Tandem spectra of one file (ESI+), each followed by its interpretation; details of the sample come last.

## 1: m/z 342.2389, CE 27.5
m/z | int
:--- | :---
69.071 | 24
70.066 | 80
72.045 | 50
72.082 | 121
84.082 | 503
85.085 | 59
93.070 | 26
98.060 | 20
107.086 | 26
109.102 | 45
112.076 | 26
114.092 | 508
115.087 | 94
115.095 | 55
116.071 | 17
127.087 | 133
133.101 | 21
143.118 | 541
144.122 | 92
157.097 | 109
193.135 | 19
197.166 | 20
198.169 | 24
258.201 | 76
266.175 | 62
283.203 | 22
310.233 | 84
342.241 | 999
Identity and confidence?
Ion formula probably C17H32N3O4+.
Peak formulas, by exact mass: 69.071: C5H9+; 70.066: C4H8N+; 72.045: C3H6NO+; 72.082: C4H10N+; 84.082: C5H10N+; 93.070: C7H9+; 107.086: C8H11+; 109.102: C8H13+; 112.076: C6H10NO+; 114.092: C6H12NO+; 115.087: C5H11N2O+; 127.087: C6H11N2O+; 143.118: C7H15N2O+; 157.097: C7H13N2O2+; 266.175: C15H24NO3+ (C2H8N2O lost); 283.203: C15H27N2O3+ (C2H5NO lost); 342.241: C17H32N3O4+ (precursor)

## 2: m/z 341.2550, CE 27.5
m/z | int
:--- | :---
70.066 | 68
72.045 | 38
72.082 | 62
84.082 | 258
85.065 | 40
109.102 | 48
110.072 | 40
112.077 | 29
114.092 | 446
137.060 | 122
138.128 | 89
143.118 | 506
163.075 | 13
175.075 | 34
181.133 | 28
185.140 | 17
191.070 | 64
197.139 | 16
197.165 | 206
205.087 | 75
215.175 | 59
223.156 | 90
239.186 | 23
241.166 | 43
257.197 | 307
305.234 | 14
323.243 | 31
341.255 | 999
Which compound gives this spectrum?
Ion C17H33N4O3+, likely [M+H]+ of C17H32N4O3; structure open.
Peak formulas, by exact mass: 70.066: C4H8N+; 72.045: C3H6NO+; 72.082: C4H10N+; 84.082: C5H10N+; 85.065: C5H9O+; 109.102: C8H13+; 110.072: C5H8N3+; 112.077: C6H10NO+; 114.092: C6H12NO+; 137.060: C8H9O2+; 138.128: C9H16N+; 143.118: C7H15N2O+; 175.075: C11H11O2+; 181.133: C10H17N2O+; 197.165: C11H21N2O+; 223.156: C11H19N4O+; 239.186: C12H23N4O+; 241.166: C11H21N4O2+; 257.197: C12H25N4O2+ (C5H8O lost); 341.255: C17H33N4O3+ (precursor)

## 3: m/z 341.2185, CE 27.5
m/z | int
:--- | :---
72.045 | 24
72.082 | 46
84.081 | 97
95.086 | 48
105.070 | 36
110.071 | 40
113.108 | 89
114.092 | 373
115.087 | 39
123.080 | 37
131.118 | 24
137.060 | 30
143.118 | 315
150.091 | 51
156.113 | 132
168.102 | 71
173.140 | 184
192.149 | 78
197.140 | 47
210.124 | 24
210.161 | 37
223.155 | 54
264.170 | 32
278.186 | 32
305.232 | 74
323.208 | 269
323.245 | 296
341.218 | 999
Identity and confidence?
Ion C16H29N4O4+, likely [M+H]+ of C16H28N4O4; structure open.
Peak formulas, by exact mass: 72.045: C3H6NO+; 72.082: C4H10N+; 84.081: C5H10N+; 95.086: C7H11+; 105.070: C8H9+; 110.071: C5H8N3+; 113.108: C6H13N2+; 114.092: C6H12NO+; 115.087: C5H11N2O+; 123.080: C8H11O+; 131.118: C6H15N2O+; 137.060: C8H9O2+; 143.118: C7H15N2O+; 150.091: C9H12NO+; 156.113: C7H14N3O+; 168.102: C9H14NO2+; 173.140: C7H17N4O+; 192.149: C11H18N3+; 197.140: C9H17N4O+; 210.124: C10H16N3O2+; 210.161: C11H20N3O+; 223.155: C11H19N4O+; 278.186: C15H24N3O2+ (CH5NO2 lost); 323.208: C16H27N4O3+ (H2O lost); 341.218: C16H29N4O4+ (precursor)

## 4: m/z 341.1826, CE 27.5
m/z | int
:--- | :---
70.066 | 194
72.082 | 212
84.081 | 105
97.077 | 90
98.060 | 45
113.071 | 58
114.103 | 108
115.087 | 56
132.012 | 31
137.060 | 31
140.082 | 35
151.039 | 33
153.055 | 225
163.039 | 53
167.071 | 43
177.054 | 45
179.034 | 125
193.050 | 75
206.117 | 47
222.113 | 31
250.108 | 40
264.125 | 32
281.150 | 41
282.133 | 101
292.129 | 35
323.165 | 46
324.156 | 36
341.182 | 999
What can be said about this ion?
Reads as calcium adduct ion (CaC11H31N3O6+).

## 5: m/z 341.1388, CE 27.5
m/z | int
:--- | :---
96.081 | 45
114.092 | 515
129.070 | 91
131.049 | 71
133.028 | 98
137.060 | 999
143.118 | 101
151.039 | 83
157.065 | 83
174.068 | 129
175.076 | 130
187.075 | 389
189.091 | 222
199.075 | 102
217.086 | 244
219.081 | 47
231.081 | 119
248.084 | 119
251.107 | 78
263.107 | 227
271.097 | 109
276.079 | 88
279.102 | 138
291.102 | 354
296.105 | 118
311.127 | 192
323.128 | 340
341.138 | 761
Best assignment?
Tentatively pinoresinol, COc1cc(C2OCC3C(c4ccc(O)c(OC)c4)OCC23)ccc1O (C20H22O6, [M+H-H2O]+).
Peak formulas, by exact mass: 129.070: C10H9+; 131.049: C9H7O+; 133.028: C8H5O2+; 137.060: C8H9O2+; 151.039: C8H7O3+; 157.065: C11H9O+; 174.068: C11H10O2+•; 175.076: C11H11O2+; 187.075: C12H11O2+; 189.091: C12H13O2+; 199.075: C13H11O2+; 217.086: C13H13O3+; 219.081: C16H11O+; 231.081: C17H11O+; 248.084: C17H12O2+•; 251.107: C17H15O2+ (C3H6O3 lost); 263.107: C18H15O2+ (C2H6O3 lost); 271.097: C16H15O4+ (C4H6O lost); 279.102: C18H15O3+ (C2H6O2 lost); 291.102: C19H15O3+ (CH6O2 lost); 296.105: C18H16O4+•; 323.128: C20H19O4+ (H2O lost); 341.138: C20H21O5+ (precursor)
Possible structures for C20H22O6 [M+H-H2O]+ (probability): pinoresinol, COc1cc(C2OCC3C(c4ccc(O)c(OC)c4)OCC23)ccc1O: 70%; COc1cc(C2c3cc(O)c(OC)cc3CC3C(O)OCC23)ccc1O: 8%; COc1cc(C2c3cc(O)c(OC)cc3C(O)C3COCC23)ccc1O: 7%; something else: 15%

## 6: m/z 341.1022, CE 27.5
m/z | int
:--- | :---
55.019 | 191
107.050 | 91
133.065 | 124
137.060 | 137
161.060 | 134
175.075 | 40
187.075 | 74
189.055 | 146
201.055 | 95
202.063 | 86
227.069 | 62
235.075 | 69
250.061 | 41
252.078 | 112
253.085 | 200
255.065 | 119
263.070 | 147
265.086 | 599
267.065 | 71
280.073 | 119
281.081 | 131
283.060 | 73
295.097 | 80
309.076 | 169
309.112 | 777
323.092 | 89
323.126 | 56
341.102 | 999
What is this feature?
Composition C19H17O6+; not identified further.
Peak formulas, by exact mass: 55.019: C3H3O+; 107.050: C7H7O+; 133.065: C9H9O+; 137.060: C8H9O2+; 161.060: C10H9O2+; 175.075: C11H11O2+; 187.075: C12H11O2+; 189.055: C11H9O3+; 201.055: C12H9O3+; 202.063: C12H10O3+•; 235.075: C16H11O2+; 252.078: C16H12O3+•; 253.085: C16H13O3+ (C3H4O3 lost); 255.065: C15H11O4+ (C4H6O2 lost); 263.070: C17H11O3+ (C2H6O3 lost); 265.086: C17H13O3+ (C2H4O3 lost); 267.065: C16H11O4+ (C3H6O2 lost); 280.073: C17H12O4+•; 281.081: C17H13O4+ (C2H4O2 lost); 283.060: C16H11O5+ (C3H6O lost); 295.097: C18H15O4+ (CH2O2 lost); 309.076: C18H13O5+ (CH4O lost); 323.092: C19H15O5+ (H2O lost); 341.102: C19H17O6+ (precursor)

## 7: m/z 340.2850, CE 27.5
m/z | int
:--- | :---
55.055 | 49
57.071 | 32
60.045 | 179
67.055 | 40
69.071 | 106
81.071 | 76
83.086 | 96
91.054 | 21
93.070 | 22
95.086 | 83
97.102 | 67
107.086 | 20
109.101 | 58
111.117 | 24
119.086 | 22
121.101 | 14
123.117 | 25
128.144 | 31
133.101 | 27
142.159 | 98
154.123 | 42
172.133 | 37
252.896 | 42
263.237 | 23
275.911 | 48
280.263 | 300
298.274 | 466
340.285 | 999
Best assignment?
Ion C20H38NO3+, likely [M+H]+ of C20H37NO3; structure open.
Peak formulas, by exact mass: 55.055: C4H7+; 57.071: C4H9+; 60.045: C2H6NO+; 67.055: C5H7+; 69.071: C5H9+; 81.071: C6H9+; 83.086: C6H11+; 91.054: C7H7+; 93.070: C7H9+; 95.086: C7H11+; 97.102: C7H13+; 107.086: C8H11+; 109.101: C8H13+; 111.117: C8H15+; 119.086: C9H11+; 123.117: C9H15+; 128.144: C8H18N+; 133.101: C10H13+; 142.159: C9H20N+; 154.123: C9H16NO+; 172.133: C9H18NO2+; 263.237: C18H31O+ (C2H7NO2 lost); 280.263: C18H34NO+ (C2H4O2 lost); 298.274: C18H36NO2+ (C2H2O lost); 340.285: C20H38NO3+ (precursor)

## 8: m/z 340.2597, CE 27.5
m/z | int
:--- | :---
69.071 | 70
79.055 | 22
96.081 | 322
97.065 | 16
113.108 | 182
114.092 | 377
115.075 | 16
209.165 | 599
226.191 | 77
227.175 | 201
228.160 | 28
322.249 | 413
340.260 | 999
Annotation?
Likely O=C1CCCCCNC(=O)CCCCCNC(=O)CCCCCN1 (C18H33N3O3, [M+H]+).
Peak formulas, by exact mass: 69.071: C5H9+; 96.081: C6H10N+; 113.108: C6H13N2+; 114.092: C6H12NO+; 209.165: C12H21N2O+; 226.191: C12H24N3O+; 227.175: C12H23N2O2+; 228.160: C12H22NO3+; 322.249: C18H32N3O2+ (H2O lost); 340.260: C18H34N3O3+ (precursor)
Possible structures for C18H33N3O3 [M+H]+ (probability): O=C1CCCCCNC(=O)CCCCCNC(=O)CCCCCN1: 75%; something else: 25%

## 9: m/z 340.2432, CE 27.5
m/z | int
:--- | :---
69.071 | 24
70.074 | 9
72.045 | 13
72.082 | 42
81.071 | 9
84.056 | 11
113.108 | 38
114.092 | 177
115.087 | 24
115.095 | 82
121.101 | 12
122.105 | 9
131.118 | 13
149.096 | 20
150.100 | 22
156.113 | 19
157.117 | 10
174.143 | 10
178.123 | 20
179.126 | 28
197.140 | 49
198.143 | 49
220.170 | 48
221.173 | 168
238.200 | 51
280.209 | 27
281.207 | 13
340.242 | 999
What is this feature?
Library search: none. No formula scored well. Fragments with one fitting formula: 131.118 C6H15N2O+, 121.101 C9H13+, 115.087 C5H11N2O+, 114.092 C6H12NO+, 113.108 C6H13N2+, 81.071 C6H9+.

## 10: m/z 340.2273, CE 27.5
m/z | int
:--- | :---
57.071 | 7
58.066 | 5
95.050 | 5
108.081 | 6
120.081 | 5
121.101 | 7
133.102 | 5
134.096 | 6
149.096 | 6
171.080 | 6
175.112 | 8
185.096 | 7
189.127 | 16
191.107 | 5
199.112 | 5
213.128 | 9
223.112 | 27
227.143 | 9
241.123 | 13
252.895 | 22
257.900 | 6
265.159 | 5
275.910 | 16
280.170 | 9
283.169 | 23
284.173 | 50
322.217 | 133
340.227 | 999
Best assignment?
Ion C22H30NO2+, likely [M+H]+ of C22H29NO2; structure open.
Peak formulas, by exact mass: 57.071: C4H9+; 108.081: C7H10N+; 121.101: C9H13+; 134.096: C9H12N+; 149.096: C10H13O+; 171.080: C12H11O+; 175.112: C12H15O+; 185.096: C13H13O+; 189.127: C13H17O+; 213.128: C15H17O+; 223.112: C16H15O+; 227.143: C16H19O+; 241.123: C16H17O2+ (C6H13N lost); 280.170: C19H22NO+ (C3H8O lost); 283.169: C19H23O2+ (C3H7N lost); 322.217: C22H28NO+ (H2O lost); 340.227: C22H30NO2+ (precursor)

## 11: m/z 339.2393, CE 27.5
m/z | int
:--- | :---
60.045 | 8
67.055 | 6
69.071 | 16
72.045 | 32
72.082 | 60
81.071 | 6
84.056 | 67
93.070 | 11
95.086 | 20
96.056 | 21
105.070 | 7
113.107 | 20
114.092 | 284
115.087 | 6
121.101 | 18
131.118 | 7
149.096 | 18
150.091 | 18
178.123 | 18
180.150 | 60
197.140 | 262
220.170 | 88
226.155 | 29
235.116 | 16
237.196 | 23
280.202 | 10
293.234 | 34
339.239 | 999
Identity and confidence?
Ion C17H31N4O3+, likely [M+H]+ of C17H30N4O3; structure open.
Peak formulas, by exact mass: 69.071: C5H9+; 72.045: C3H6NO+; 72.082: C4H10N+; 84.056: C3H6N3+; 95.086: C7H11+; 96.056: C4H6N3+; 113.107: C6H13N2+; 114.092: C6H12NO+; 121.101: C9H13+; 149.096: C10H13O+; 150.091: C9H12NO+; 178.123: C11H16NO+; 180.150: C10H18N3+; 197.140: C9H17N4O+; 220.170: C14H22NO+; 226.155: C11H20N3O2+; 237.196: C14H25N2O+; 293.234: C16H29N4O+ (CH2O2 lost); 339.239: C17H31N4O3+ (precursor)
Possible structures for C17H30N4O3 [M+H]+ (probability): CC(=O)NCCCCN1CC(C(CCC=C(C)C)C(=O)O)N=C1N (in silico): 16%; something else: 84%

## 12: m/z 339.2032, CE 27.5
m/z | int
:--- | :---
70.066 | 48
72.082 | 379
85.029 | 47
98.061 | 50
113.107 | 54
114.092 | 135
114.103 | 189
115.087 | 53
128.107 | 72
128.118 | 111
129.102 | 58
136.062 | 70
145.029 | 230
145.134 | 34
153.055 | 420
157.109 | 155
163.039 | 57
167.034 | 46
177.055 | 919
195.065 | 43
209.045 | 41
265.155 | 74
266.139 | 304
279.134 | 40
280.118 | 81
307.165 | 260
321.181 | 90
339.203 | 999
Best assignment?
Ion formula probably C16H27N4O4+.
Peak formulas, by exact mass: 70.066: C4H8N+; 72.082: C4H10N+; 85.029: C4H5O2+; 98.061: C5H8NO+; 113.107: C6H13N2+; 114.092: C6H12NO+; 114.103: C5H12N3+; 115.087: C5H11N2O+; 128.107: C7H14NO+; 128.118: C6H14N3+; 129.102: C6H13N2O+; 136.062: C4H10NO4+; 145.029: C9H5O2+; 153.055: C8H9O3+; 157.109: C6H13N4O+; 163.039: C9H7O3+; 167.034: C8H7O4+; 177.055: C10H9O3+; 195.065: C10H11O4+; 265.155: C14H21N2O3+ (C2H6N2O lost); 266.139: C14H20NO4+ (C2H7N3 lost); 279.134: C14H19N2O4+ (C2H8N2 lost); 339.203: C16H27N4O4+ (precursor)
Possible structures for C16H23N3O4 [M+NH4]+ (probability): COc1cc(C=CC(=O)NCCCCCNC(N)=O)ccc1O (in silico): 21%; something else: 79%

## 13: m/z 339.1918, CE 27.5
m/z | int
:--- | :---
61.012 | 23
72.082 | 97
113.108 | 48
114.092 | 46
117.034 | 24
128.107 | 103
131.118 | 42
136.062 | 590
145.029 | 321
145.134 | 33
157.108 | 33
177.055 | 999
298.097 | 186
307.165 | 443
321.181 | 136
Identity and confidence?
Ion C17H27N2O5+, likely [M+H]+ of C17H26N2O5; structure open.
Peak formulas, by exact mass: 72.082: C4H10N+; 113.108: C6H13N2+; 114.092: C6H12NO+; 128.107: C7H14NO+; 131.118: C6H15N2O+; 145.029: C9H5O2+; 177.055: C10H9O3+; 307.165: C16H23N2O4+ (CH4O lost); 321.181: C17H25N2O4+ (H2O lost)

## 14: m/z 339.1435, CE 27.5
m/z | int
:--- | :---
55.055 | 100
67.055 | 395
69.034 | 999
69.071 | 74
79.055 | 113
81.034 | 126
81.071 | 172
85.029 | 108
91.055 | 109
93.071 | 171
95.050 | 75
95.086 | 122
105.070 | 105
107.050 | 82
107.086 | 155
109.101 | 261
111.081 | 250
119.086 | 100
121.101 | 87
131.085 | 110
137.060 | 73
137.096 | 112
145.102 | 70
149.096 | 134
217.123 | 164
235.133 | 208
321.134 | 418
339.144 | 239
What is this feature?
Ion C17H23O7+, likely [M+H]+ of C17H22O7; structure open.
Peak formulas, by exact mass: 55.055: C4H7+; 67.055: C5H7+; 69.034: C4H5O+; 69.071: C5H9+; 79.055: C6H7+; 81.034: C5H5O+; 81.071: C6H9+; 85.029: C4H5O2+; 91.055: C7H7+; 93.071: C7H9+; 95.050: C6H7O+; 95.086: C7H11+; 105.070: C8H9+; 107.050: C7H7O+; 107.086: C8H11+; 109.101: C8H13+; 111.081: C7H11O+; 119.086: C9H11+; 121.101: C9H13+; 131.085: C10H11+; 137.060: C8H9O2+; 137.096: C9H13O+; 145.102: C11H13+; 149.096: C10H13O+; 217.123: C14H17O2+; 235.133: C14H19O3+; 321.134: C17H21O6+ (H2O lost); 339.144: C17H23O7+ (precursor)

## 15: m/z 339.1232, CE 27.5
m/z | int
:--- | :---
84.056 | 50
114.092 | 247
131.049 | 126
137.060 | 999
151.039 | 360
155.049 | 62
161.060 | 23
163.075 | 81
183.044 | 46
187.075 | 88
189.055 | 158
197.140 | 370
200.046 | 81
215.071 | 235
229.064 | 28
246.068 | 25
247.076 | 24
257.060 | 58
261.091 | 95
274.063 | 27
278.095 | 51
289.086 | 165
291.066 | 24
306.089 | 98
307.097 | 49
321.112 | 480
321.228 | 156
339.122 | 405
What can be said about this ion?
Ion C20H19O5+, likely [M+H]+ of C20H18O5; structure open.
Peak formulas, by exact mass: 131.049: C9H7O+; 137.060: C8H9O2+; 151.039: C8H7O3+; 155.049: C11H7O+; 163.075: C10H11O2+; 183.044: C12H7O2+; 187.075: C12H11O2+; 189.055: C11H9O3+; 215.071: C13H11O3+; 261.091: C18H13O2+ (C2H6O3 lost); 289.086: C19H13O3+ (CH6O2 lost); 307.097: C19H15O4+ (CH4O lost); 321.112: C20H17O4+ (H2O lost); 339.122: C20H19O5+ (precursor)
Possible structures (probability): Acutissimalignan b, COc1cc(C=C2C(=O)OCC2Cc2ccc(O)c(OC)c2)ccc1O as [M+H-H2O]+: 5%; COc1cc(C=C2CC(=Cc3ccc(O)c(OC)c3)C2=O)ccc1O as [M+H]+ (in silico): 5%; COc1cc(C=CCC(=Cc2ccc(O)c(OC)c2)C(=O)O)ccc1O as [M+H-H2O]+: 4%; something else: 86%

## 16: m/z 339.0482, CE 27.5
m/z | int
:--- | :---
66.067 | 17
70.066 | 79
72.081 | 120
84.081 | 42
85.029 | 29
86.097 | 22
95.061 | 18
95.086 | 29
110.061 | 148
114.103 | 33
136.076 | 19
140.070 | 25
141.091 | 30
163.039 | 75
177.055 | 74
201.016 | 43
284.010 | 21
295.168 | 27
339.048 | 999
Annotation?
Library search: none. No formula scored well. Fragments with one fitting formula: 136.076 C8H10NO+, 114.103 C5H12N3+, 110.061 C6H8NO+, 95.086 C7H11+, 95.061 C5H7N2+, 86.097 C5H12N+, 85.029 C4H5O2+, 84.081 C5H10N+, 72.081 C4H10N+, 70.066 C4H8N+. Often a marker: 84.081 (lysine or pipecolate immonium), 70.066 (proline immonium); isomers are possible.

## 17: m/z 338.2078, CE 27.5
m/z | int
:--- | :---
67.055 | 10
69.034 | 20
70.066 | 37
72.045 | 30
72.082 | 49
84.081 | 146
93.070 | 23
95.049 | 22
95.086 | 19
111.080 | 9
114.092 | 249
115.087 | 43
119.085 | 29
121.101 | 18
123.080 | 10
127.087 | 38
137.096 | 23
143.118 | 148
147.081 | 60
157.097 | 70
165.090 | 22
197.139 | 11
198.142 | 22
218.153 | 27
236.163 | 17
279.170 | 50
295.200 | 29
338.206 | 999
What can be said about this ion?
Ion formula probably C17H28N3O4+.
Peak formulas, by exact mass: 67.055: C5H7+; 69.034: C4H5O+; 70.066: C4H8N+; 72.045: C3H6NO+; 72.082: C4H10N+; 84.081: C5H10N+; 93.070: C7H9+; 95.049: C6H7O+; 95.086: C7H11+; 114.092: C6H12NO+; 115.087: C5H11N2O+; 119.085: C9H11+; 121.101: C9H13+; 123.080: C8H11O+; 127.087: C6H11N2O+; 137.096: C9H13O+; 143.118: C7H15N2O+; 147.081: C10H11O+; 157.097: C7H13N2O2+; 165.090: C10H13O2+; 218.153: C14H20NO+; 279.170: C15H23N2O3+ (C2H5NO lost); 338.206: C17H28N3O4+ (precursor)

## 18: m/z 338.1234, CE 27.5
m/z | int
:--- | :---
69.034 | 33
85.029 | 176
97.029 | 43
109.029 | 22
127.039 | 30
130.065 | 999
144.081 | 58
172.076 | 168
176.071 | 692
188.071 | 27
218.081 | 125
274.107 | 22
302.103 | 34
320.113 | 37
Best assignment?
Tentatively N-glucopyranosyl indole-3-acetic acid, O=C(O)Cc1cn(C2OC(CO)C(O)C(O)C2O)c2ccccc12 (C16H19NO7, [M+H]+).
Peak formulas, by exact mass: 85.029: C4H5O2+; 97.029: C5H5O2+; 130.065: C9H8N+; 144.081: C10H10N+; 172.076: C11H10NO+; 176.071: C10H10NO2+; 218.081: C12H12NO3+
Possible structures for C16H19NO7 [M+H]+ (probability): N-glucopyranosyl indole-3-acetic acid, O=C(O)Cc1cn(C2OC(CO)C(O)C(O)C2O)c2ccccc12: 67%; something else: 33%

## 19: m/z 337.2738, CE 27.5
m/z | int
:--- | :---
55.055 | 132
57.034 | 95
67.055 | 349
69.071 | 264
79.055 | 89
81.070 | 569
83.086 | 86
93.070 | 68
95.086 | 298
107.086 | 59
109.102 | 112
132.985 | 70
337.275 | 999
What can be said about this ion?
Probably MG 18:2, C21H38O4, as [M+H-H2O]+.
Peak formulas, by exact mass: 55.055: C4H7+; 57.034: C3H5O+; 67.055: C5H7+; 69.071: C5H9+; 79.055: C6H7+; 81.070: C6H9+; 83.086: C6H11+; 93.070: C7H9+; 95.086: C7H11+; 107.086: C8H11+; 109.102: C8H13+; 337.275: C21H37O3+ (precursor)

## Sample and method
Source given for the study: Selaginella moellendorffii
Mass spectrometer: Q Exactive
Title: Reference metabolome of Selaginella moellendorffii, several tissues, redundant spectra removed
